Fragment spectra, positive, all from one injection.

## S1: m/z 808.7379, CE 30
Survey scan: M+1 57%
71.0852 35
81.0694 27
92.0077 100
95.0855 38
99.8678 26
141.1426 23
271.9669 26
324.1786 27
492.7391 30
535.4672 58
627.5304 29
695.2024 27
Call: Tentative composition C50H98NO6+. Much of the strong signal is not assigned to this ion. Retention time: 28.5 min.

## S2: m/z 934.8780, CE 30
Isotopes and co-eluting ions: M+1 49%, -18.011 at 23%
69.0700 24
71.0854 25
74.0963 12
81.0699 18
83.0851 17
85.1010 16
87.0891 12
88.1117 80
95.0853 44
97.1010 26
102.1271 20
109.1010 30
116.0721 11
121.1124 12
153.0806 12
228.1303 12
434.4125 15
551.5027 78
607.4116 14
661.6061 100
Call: Ion formula C59H116NO6+; adduct and structure open. Likely class: Glycerolipids. Confidence 1.00. Retention time: 28.5 min.
Peak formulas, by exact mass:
- 551.5027 C35H67O4+
- 109.1010 C8H13+
- 97.1010 C7H13+
- 95.0853 C7H11+
- 85.1010 C6H13+
- 83.0851 C6H11+
- 81.0699 C6H9+
- 71.0854 C5H11+
- 69.0700 C5H9+

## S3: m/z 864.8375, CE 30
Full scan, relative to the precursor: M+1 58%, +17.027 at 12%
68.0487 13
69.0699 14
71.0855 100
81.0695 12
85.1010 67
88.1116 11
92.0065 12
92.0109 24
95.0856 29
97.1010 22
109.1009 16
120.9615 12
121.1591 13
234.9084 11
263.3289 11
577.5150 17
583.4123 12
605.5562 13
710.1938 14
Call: Tentative composition C55H110NO5+. Retention time: 28.5 min.
Peak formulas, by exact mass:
- 109.1009 C8H13+
- 97.1010 C7H13+
- 95.0856 C7H11+
- 85.1010 C6H13+
- 81.0695 C6H9+
- 71.0855 C5H11+
- 69.0699 C5H9+

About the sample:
Source: Mus musculus
Acquired on: Thermo Q Exactive Orbitrap
Strain: 3T3-L1
Dose: 100 uM
Genotype: wild type
Material: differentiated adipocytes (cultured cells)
Time: 96 h
Treatment: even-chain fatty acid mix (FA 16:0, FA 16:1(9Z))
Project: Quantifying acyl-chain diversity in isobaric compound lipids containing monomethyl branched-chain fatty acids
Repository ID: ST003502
